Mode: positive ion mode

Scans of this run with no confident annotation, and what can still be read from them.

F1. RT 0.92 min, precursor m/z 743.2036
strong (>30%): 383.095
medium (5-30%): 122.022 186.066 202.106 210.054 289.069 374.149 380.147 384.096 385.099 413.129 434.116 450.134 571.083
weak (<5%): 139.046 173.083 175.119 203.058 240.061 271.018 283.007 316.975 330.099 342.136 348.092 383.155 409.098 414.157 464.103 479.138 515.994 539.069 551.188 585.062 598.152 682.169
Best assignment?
Tentative composition C30H40NaO20+. This scan alone may not settle the call.
Annotated peaks: m/z 283.007 C11H7O9+ | m/z 289.069 C13H14NaO6+ | m/z 316.975 C8H6NaO12+ | m/z 409.098 C15H21O13+ | m/z 413.129 C15H25O13+

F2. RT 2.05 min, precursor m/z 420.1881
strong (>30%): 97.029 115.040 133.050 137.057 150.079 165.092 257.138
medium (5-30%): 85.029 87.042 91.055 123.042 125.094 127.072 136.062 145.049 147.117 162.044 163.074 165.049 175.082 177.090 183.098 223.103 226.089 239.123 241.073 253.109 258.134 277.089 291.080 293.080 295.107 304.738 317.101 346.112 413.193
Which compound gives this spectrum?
Mass differences fit C6H10O5 to 258.134. Small ions: 147.117 C11H15+. No formula scored well. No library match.

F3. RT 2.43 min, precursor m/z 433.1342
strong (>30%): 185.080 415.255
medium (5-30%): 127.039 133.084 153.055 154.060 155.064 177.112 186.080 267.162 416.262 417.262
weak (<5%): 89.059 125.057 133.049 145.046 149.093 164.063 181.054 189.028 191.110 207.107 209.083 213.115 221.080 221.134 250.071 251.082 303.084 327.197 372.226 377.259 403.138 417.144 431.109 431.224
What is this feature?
Small ions: 153.055 C8H9O3+, 127.039 C6H7O3+. No formula scored well. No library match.

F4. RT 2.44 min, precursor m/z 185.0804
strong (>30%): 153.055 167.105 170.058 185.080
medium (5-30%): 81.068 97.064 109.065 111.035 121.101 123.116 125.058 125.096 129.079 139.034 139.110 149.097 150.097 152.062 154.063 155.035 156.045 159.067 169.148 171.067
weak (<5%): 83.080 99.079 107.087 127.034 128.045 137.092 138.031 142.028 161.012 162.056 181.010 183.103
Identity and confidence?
Ion C9H13O4+, likely [M+H]+ of C9H12O4; structure open.

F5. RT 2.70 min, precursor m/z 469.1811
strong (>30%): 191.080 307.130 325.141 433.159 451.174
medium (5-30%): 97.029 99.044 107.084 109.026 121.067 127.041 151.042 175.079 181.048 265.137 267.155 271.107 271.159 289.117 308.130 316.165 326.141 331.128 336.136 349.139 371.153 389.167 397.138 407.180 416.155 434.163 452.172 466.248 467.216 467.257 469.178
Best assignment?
Tentative composition C24H30NaO8+. This scan alone may not settle the call.

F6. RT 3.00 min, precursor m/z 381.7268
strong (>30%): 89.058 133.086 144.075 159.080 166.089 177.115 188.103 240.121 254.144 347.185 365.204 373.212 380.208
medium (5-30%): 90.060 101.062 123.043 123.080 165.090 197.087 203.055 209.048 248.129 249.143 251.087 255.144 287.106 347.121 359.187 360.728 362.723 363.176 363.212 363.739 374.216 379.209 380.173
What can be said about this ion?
Small ions: 133.086 C6H13O3+, 123.080 C8H11O+. Commonly read as 133.086 (polyethylene glycol unit), though other structures fit. No formula scored well. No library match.

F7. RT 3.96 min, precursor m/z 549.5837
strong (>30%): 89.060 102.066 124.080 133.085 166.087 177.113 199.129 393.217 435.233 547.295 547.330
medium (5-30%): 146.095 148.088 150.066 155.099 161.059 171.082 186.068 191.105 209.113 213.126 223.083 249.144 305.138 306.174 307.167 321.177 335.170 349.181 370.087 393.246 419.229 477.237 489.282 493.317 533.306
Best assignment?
Small ions: 102.066 C3H8N3O+, 89.060 C4H9O2+. Commonly read as 89.060 (polyethylene glycol unit), though other structures fit. No formula scored well. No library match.

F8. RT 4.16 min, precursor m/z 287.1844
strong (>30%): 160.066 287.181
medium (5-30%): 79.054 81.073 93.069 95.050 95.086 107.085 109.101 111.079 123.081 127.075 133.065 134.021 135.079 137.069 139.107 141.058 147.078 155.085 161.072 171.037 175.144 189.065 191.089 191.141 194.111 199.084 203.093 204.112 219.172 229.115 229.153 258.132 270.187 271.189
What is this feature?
Small ions: 127.075 C7H11O2+, 109.101 C8H13+, 107.085 C8H11+, 95.086 C7H11+, 93.069 C7H9+, 79.054 C6H7+. No formula scored well. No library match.

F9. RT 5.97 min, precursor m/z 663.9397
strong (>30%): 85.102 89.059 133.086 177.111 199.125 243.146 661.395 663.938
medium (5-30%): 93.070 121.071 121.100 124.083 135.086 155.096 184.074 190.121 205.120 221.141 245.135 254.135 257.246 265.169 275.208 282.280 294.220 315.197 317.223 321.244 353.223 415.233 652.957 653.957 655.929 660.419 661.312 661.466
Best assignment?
Small ions: 133.086 C6H13O3+, 121.100 C9H13+, 93.070 C7H9+, 89.059 C4H9O2+. Commonly read as 133.086 (polyethylene glycol unit), 89.059 (polyethylene glycol unit), though other structures fit. No formula scored well. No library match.

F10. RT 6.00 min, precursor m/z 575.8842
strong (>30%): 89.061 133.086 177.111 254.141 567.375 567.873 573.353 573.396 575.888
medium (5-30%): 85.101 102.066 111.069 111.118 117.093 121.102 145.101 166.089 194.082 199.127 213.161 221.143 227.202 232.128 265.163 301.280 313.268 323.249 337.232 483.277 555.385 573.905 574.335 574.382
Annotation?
Small ions: 145.101 C11H13+, 133.086 C6H13O3+, 121.102 C9H13+, 85.101 C6H13+. Commonly read as 133.086 (polyethylene glycol unit), though other structures fit. No formula scored well. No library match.

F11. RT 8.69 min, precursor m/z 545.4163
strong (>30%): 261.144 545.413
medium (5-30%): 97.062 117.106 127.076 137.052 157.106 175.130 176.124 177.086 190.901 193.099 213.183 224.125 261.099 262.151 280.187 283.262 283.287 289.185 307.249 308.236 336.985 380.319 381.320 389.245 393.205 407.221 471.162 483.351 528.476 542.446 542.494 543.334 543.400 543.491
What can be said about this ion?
Small ions: 127.076 C7H11O2+. No formula scored well. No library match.

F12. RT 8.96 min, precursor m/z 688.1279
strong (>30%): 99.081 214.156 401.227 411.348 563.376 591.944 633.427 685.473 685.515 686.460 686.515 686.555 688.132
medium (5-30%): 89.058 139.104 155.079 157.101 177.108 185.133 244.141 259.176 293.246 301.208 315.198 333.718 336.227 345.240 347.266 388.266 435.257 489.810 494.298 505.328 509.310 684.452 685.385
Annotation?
Small ions: 157.101 C12H13+, 99.081 C6H11O+. No formula scored well. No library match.

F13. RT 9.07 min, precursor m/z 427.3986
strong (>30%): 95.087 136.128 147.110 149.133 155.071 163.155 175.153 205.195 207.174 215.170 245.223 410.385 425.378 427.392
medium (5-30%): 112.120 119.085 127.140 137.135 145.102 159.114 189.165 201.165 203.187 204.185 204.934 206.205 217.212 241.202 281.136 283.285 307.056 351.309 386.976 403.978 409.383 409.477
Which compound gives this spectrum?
Small ions: 163.155 C6H19N4O+, 119.085 C9H11+. No formula scored well. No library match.

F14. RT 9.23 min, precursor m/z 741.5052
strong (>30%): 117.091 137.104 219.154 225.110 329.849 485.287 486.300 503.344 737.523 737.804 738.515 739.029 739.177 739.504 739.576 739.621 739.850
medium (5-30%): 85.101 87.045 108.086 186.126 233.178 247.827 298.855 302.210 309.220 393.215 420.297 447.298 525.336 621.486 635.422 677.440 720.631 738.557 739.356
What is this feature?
Small ions: 117.091 C6H13O2+, 85.101 C6H13+. No formula scored well. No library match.
